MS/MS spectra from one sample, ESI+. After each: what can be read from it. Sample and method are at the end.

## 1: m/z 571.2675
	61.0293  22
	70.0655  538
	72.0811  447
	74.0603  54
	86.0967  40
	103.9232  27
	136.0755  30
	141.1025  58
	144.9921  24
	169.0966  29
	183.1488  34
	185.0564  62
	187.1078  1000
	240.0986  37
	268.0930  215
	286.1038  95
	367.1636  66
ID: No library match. Formula: undetermined. By mass alone: 141.1025 C7H13N2O+, 74.0603 C3H8NO+, 72.0811 C4H10N+, 70.0655 C4H8N+. Eluted at 2.8 min.

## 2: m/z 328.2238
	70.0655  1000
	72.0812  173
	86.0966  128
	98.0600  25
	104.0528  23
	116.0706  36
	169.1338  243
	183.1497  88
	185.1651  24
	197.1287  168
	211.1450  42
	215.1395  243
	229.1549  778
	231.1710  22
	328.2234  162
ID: Tentatively Diprotin B, CC(C)CC(NC(=O)C1CCCN1C(=O)C(N)C(C)C)C(=O)O or a related isomer (C16H29N3O4, [M+H]+). Class: Carboxylic acids and derivatives. Eluted at 2.9 min.
Chance of each structure for C16H29N3O4 [M+H]+: Diprotin B, CC(C)CC(NC(=O)C1CCCN1C(=O)C(N)C(C)C)C(=O)O: 0.30; CCC(C)C(NC(=O)C1CCCN1C(=O)C(N)C(C)C)C(=O)O: 0.11; none of these: 0.59
Peaks: m/z 70.0655 C4H8N+; m/z 72.0812 C4H10N+; m/z 86.0966 C5H12N+; m/z 169.1338 C9H17N2O+; m/z 183.1497 C10H19N2O+; m/z 197.1287 C10H17N2O2+; m/z 211.1450 C11H19N2O2+; m/z 215.1395 C10H19N2O3+; m/z 229.1549 C11H21N2O3+ (C5H9NO lost); m/z 328.2234 precursor

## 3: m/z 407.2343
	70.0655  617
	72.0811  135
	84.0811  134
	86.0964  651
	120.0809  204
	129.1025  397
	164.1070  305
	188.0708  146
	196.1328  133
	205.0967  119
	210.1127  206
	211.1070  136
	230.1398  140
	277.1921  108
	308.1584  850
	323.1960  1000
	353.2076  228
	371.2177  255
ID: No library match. Formula: undetermined. By mass alone: 164.1070 C10H14NO+, 129.1025 C6H13N2O+, 120.0809 C8H10N+, 86.0964 C5H12N+, 84.0811 C5H10N+, 72.0811 C4H10N+, 70.0655 C4H8N+. Eluted at 2.8 min.

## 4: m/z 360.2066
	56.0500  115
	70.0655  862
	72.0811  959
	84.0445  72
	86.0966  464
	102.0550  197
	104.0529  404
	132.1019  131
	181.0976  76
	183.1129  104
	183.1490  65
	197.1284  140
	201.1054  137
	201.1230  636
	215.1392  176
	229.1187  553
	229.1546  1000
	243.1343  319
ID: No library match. Formula: undetermined. By mass alone: 132.1019 C6H14NO2+, 102.0550 C4H8NO2+, 86.0966 C5H12N+, 84.0445 C4H6NO+, 72.0811 C4H10N+, 70.0655 C4H8N+, 56.0500 C3H6N+. Eluted at 2.9 min.

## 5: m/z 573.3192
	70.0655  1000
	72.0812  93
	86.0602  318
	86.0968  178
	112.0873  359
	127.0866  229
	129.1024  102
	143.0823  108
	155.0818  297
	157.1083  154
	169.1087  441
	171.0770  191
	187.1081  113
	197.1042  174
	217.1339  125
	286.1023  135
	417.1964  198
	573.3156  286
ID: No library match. Formula: undetermined. By mass alone: 171.0770 C7H11N2O3+, 169.1087 C7H13N4O+, 157.1083 C6H13N4O+, 155.0818 C7H11N2O2+, 129.1024 C6H13N2O+, 127.0866 C6H11N2O+, 112.0873 C5H10N3+, 86.0968 C5H12N+, 86.0602 C4H8NO+, 72.0812 C4H10N+, 70.0655 C4H8N+. Eluted at 2.9 min.

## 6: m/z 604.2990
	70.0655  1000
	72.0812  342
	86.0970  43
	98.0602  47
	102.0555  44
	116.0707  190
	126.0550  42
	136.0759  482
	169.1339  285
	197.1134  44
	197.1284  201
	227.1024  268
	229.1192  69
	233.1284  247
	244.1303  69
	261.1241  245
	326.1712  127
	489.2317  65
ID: Likely beta-casochemotide-1, CC(C)C(NC(=O)C1CCCN1C(=O)C(N)Cc1ccc(O)cc1)C(=O)NC(CCC(=O)O)C(=O)N1CCCC1C(=O)O or a close isomer (C29H41N5O9, [M+H]+). Class: Polypeptides. Eluted at 2.8 min.
Chance of each structure for C29H41N5O9 [M+H]+: beta-casochemotide-1, CC(C)C(NC(=O)C1CCCN1C(=O)C(N)Cc1ccc(O)cc1)C(=O)NC(CCC(=O)O)C(=O)N1CCCC1C(=O)O: 0.76; none of these: 0.24
Peaks: m/z 70.0655 C4H8N+; m/z 72.0812 C4H10N+; m/z 86.0970 C5H12N+; m/z 98.0602 C5H8NO+; m/z 102.0555 C4H8NO2+; m/z 116.0707 C5H10NO2+; m/z 126.0550 C6H8NO2+; m/z 136.0759 C8H10NO+; m/z 169.1339 C9H17N2O+; m/z 197.1134 C6H17N2O5+; m/z 197.1284 C10H17N2O2+; m/z 227.1024 C10H15N2O4+; m/z 229.1192 C10H17N2O4+; m/z 233.1284 C13H17N2O2+; m/z 244.1303 C10H18N3O4+; m/z 261.1241 C14H17N2O3+; m/z 326.1712 C15H24N3O5+

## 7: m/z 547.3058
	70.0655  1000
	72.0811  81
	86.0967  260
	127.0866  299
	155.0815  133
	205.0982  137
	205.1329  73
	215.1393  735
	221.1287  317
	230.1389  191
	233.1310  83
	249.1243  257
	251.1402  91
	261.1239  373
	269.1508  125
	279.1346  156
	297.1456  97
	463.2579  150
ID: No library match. Ranked ion formulas (unconfirmed): C26H47N2O8S+ (93% of fragment height). By mass alone: 155.0815 C7H11N2O2+, 127.0866 C6H11N2O+, 86.0967 C5H12N+, 72.0811 C4H10N+, 70.0655 C4H8N+. Eluted at 2.9 min.

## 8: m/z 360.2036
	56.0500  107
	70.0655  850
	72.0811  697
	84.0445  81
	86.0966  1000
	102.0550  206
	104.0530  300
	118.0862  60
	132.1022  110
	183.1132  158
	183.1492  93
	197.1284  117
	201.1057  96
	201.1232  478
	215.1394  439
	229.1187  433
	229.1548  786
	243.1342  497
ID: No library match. Formula: undetermined. By mass alone: 132.1022 C6H14NO2+, 118.0862 C5H12NO2+, 102.0550 C4H8NO2+, 86.0966 C5H12N+, 84.0445 C4H6NO+, 72.0811 C4H10N+, 70.0655 C4H8N+, 56.0500 C3H6N+. Eluted at 2.9 min.

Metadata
Instrument: Q Exactive
Preparation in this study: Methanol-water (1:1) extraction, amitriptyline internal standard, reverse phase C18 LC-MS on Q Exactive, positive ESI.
Run type: medium control
Extract: methanol-water (1:1)
Medium: diluted BHI
Setting: anaerobic
Treatment: IQ
Time: 6 h
Method: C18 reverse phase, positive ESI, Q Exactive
Title: Bacteroides thetaiotaomicron
